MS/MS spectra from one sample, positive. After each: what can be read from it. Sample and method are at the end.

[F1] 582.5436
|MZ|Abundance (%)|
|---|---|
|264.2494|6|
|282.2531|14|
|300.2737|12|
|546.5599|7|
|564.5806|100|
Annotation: Ion formula probably C36H72NO4+. This scan alone may not settle the call. Much of the strong signal is not assigned to this ion. Observed at 21.4 min.

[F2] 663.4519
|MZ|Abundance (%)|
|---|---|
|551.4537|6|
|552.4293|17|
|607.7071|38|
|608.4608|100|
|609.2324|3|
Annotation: Composition C42H64O4P+; not identified further. This scan alone may not settle the call. Much of the strong signal is not assigned to this ion. Observed at 21.4 min.

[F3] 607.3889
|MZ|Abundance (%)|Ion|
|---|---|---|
|383.1395|6|C22H24O4P+|
|439.2021|37|C26H32O4P+|
|495.2646|100|C30H40O4P+|
|551.3278|15|C34H48O4P+ (C4H8 lost)|
Annotation: C38H56O4P+; most likely C38H55O4P as [M+H]+. No structure assigned. Class: Organic phosphoric acids and derivatives. (p = 0.88). Observed at 21.5 min.
Structure candidates for C38H55O4P [M+H]+, most likely first: 0.16 CC(C)(C)c1ccc(OP(=O)(Oc2ccc(C(C)(C)C)cc2C(C)(C)C)Oc2ccc(C(C)(C)C)cc2C(C)(C)C)cc1 (in silico) | 0.04 (2-tert-butylphenyl) bis(2,4-ditert-butylphenyl) phosphate, CC(C)(C)c1ccc(OP(=O)(Oc2ccccc2C(C)(C)C)Oc2ccc(C(C)(C)C)cc2C(C)(C)C)c(C(C)(C)C)c1 | 0.80 none of these

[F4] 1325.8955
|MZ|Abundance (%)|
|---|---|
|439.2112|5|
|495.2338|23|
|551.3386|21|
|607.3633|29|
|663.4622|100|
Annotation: Ion formula probably C84H127O8P2+. This ion alone may not settle the call. Much of the strong signal is not assigned to this ion. Observed at 21.5 min.

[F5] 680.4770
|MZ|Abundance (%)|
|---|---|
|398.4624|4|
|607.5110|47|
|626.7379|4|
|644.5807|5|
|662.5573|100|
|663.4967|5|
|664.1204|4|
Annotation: Ion formula probably C42H67NO4P+. This ion alone may not settle the call. Much of the strong signal is not assigned to this ion. Observed at 21.5 min.

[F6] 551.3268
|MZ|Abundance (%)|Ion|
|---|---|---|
|383.1396|12|C22H24O4P+|
|439.2020|56|C26H32O4P+|
|495.2647|100|C30H40O4P+ (C4H8 lost)|
|551.3277|6|precursor|
Annotation: C34H48O4P+; most likely C34H47O4P as [M+H]+. No structure assigned. (p = 0.75). Observed at 21.5 min.
Structure candidates for C34H47O4P [M+H]+, most likely first: 0.28 bis(2,4-ditert-butylphenyl) phenyl phosphate, CC(C)(C)c1ccc(OP(=O)(Oc2ccccc2)Oc2ccc(C(C)(C)C)cc2C(C)(C)C)c(C(C)(C)C)c1 | 0.03 CC(C)(C)c1ccc(OP(=O)(Oc2ccc(C(C)(C)C)cc2)Oc2ccc(C(C)(C)C)cc2C(C)(C)C)cc1 (in silico) | 0.69 none of these

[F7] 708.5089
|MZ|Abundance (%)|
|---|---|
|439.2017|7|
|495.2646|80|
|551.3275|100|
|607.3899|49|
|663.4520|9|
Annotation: Candidate ion formulas, none certain: C44H71NO4P+ (100% of fragment height). Observed at 21.5 min.

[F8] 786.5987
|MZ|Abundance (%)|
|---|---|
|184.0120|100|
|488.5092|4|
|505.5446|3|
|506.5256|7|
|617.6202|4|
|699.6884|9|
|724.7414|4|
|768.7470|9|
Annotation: Ion formula probably C44H85NO8P+. Class: Glycerophospholipids. (p = 0.70). Observed at 21.8 min.

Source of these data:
Source given for the study: soil microbial community
Instrument: LTQ Orbitrap Velos Pro
Study design: Arid grassland soil was dried at 45 C for 7 days to simulate summer drought, then wet to 19% water content. The soil lipidome was profiled over the first 180 min after wet-up, compared with the dry soil at 0 min.
Method: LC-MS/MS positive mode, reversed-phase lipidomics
Time: 0 min after wet-up
Material: arid grassland soil
Treatment: dry soil, no rewetting
Dataset: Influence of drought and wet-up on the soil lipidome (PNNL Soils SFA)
Keywords: soil lipidomics, drought, wet-up
